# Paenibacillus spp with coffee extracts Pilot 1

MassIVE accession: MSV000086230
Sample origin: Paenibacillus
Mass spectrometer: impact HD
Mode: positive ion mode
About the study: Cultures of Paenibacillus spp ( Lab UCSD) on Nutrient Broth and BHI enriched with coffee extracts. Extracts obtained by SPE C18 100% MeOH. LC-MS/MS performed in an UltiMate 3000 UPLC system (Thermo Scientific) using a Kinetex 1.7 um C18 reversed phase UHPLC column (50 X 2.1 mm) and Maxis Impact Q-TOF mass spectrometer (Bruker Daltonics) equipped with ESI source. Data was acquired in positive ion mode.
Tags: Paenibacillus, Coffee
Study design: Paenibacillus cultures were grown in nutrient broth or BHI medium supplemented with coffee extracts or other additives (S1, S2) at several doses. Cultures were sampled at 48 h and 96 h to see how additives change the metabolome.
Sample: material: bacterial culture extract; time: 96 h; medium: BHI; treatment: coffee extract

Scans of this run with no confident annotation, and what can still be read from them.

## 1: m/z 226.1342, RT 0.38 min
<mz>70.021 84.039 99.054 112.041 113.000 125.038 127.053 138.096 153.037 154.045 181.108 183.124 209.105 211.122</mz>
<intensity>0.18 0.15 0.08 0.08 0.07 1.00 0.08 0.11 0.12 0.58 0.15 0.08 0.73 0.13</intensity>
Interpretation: Tentative composition C14H16N3+. A better scan would help confirm this.

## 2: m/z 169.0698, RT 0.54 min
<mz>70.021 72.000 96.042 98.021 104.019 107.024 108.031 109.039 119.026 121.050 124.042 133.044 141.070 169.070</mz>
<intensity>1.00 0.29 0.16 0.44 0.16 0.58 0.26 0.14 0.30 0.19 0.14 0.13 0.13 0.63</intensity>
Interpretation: Small ions: 109.039 C5H5N2O+.

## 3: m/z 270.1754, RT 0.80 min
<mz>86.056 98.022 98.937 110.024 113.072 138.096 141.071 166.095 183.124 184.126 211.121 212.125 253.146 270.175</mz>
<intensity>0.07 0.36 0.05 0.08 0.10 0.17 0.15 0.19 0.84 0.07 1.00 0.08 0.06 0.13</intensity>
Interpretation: Unknown.

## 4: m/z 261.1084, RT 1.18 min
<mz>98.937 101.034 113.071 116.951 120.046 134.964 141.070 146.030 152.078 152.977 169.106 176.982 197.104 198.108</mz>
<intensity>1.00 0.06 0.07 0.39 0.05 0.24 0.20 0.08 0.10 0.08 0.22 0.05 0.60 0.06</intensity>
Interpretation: Small ions: 113.071 C5H9N2O+.

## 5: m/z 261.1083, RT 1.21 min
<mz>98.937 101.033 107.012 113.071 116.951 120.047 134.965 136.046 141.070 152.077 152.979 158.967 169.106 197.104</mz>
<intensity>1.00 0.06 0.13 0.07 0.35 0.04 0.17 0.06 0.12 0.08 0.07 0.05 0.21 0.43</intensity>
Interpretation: Small ions: 113.071 C5H9N2O+.

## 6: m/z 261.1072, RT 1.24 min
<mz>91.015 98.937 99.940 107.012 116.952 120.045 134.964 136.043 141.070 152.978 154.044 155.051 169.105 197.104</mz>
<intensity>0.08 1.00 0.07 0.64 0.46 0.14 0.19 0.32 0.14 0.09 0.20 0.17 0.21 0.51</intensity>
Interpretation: Small ions: 141.070 C11H9+.

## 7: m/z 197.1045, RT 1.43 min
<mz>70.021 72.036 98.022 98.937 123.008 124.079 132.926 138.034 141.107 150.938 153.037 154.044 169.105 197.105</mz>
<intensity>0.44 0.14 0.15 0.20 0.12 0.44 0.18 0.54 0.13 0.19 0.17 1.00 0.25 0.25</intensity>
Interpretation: Not annotated.

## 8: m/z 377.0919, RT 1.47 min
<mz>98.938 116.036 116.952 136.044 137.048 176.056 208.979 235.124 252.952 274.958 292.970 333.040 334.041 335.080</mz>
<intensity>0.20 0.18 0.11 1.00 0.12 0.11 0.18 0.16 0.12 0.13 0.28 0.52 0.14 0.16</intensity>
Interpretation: Precursor loses C2H2O to 335.080.

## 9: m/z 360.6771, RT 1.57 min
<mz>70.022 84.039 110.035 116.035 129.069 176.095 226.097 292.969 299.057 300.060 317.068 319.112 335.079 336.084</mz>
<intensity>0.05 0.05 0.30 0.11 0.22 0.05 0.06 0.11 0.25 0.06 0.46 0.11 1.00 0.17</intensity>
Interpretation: Small ions: 116.035 C4H6NO3+, 110.035 C4H4N3O+.

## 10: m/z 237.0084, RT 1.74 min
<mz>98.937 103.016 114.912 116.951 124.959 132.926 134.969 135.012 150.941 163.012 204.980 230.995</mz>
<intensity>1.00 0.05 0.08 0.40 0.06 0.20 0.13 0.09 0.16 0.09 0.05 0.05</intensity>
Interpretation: Reads as inorganic or metal-containing ion. Confidence 0.80.

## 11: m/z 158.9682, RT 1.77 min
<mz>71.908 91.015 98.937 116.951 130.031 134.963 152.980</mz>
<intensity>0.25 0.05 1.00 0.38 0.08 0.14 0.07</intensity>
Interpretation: Reads as inorganic or metal-containing ion. Confidence 0.80.

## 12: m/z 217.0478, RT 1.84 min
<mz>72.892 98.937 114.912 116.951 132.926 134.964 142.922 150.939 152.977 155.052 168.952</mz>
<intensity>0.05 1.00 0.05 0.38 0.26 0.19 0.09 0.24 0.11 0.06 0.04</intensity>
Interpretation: Reads as inorganic or metal-containing ion. Confidence 0.80.

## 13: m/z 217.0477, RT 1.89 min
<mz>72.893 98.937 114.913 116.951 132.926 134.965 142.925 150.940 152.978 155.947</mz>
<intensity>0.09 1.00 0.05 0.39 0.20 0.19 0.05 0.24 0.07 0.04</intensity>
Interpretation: Reads as inorganic or metal-containing ion. Confidence 0.80.

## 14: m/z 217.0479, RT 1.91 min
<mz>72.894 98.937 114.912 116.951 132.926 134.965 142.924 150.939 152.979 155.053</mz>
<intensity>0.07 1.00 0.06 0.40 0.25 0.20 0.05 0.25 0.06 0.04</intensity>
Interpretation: Reads as inorganic or metal-containing ion. Confidence 0.80.

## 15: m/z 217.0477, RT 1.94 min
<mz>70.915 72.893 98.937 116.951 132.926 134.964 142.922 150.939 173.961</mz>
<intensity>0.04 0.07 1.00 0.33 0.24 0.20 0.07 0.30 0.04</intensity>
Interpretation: Reads as inorganic or metal-containing ion. Confidence 0.80.

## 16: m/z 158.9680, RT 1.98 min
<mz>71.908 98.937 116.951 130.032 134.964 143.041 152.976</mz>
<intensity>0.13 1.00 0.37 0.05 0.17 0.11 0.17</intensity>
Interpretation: Reads as inorganic or metal-containing ion. Confidence 0.80.

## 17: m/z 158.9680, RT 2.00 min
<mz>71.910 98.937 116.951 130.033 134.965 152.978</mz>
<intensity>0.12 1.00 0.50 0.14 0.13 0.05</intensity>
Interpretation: Reads as inorganic or metal-containing ion. Confidence 0.80.

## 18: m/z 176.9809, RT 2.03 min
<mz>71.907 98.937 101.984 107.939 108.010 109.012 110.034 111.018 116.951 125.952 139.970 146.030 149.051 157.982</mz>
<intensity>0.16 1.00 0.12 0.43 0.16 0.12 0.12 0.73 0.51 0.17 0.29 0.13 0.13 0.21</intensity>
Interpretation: Reads as inorganic or metal-containing ion. A better scan would help confirm this. Confidence 0.78.

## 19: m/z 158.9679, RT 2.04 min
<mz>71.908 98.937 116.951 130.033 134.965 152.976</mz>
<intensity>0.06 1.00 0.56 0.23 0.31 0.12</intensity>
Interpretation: Reads as inorganic or metal-containing ion. Confidence 0.80.

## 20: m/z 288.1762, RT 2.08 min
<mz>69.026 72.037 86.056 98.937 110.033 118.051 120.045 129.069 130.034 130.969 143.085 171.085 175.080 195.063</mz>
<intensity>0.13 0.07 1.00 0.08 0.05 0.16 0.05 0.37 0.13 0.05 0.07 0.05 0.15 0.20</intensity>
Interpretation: Small ions: 143.085 C11H11+.

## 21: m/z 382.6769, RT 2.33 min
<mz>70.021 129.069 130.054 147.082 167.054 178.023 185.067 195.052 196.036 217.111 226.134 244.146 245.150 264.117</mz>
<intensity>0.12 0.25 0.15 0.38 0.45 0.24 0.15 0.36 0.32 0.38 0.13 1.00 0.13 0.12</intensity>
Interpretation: Small ions: 129.069 C10H9+.

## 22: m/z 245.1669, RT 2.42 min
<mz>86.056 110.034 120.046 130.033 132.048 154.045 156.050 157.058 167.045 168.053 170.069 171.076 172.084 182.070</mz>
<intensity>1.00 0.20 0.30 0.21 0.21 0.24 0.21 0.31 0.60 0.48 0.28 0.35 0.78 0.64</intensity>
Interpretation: Unknown.

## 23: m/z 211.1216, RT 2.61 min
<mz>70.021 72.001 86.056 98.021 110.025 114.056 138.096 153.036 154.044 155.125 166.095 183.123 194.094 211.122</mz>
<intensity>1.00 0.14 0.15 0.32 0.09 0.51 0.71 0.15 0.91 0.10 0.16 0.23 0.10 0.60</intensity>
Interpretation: Precursor loses NH3 to 194.094. Small ions: 114.056 C5H8NO2+.

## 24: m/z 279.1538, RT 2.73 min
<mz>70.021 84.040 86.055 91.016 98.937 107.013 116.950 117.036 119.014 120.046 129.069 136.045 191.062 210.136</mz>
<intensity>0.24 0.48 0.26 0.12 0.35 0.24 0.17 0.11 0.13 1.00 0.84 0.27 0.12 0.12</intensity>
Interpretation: Small ions: 129.069 C10H9+.

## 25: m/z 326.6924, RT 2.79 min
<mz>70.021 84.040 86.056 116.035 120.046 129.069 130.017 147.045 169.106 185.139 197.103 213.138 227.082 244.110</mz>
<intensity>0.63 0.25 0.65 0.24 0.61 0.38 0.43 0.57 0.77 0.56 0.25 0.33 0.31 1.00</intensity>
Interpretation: Small ions: 116.035 C4H6NO3+.

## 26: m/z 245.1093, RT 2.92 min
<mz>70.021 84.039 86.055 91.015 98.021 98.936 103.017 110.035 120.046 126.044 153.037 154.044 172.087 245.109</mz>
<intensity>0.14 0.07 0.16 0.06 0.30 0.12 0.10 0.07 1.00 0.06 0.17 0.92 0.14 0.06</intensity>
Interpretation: Precursor loses C3H9NO2 to 154.044.

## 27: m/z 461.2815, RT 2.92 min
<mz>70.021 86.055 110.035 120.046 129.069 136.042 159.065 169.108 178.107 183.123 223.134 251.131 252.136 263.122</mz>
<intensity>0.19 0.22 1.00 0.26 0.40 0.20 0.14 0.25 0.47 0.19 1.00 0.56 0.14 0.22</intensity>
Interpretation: Small ions: 169.108 C7H13N4O+, 110.035 C4H4N3O+.

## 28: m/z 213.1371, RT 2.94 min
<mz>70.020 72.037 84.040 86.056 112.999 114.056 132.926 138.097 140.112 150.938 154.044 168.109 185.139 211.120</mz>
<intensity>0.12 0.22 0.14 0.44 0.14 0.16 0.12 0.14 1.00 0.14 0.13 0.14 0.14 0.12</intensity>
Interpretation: Small ions: 114.056 C5H8NO2+.

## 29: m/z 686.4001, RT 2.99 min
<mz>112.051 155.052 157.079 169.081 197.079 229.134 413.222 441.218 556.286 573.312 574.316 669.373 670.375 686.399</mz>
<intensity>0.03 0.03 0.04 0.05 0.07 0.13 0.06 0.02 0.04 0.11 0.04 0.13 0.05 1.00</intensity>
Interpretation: Precursor loses NH3 to 669.373.
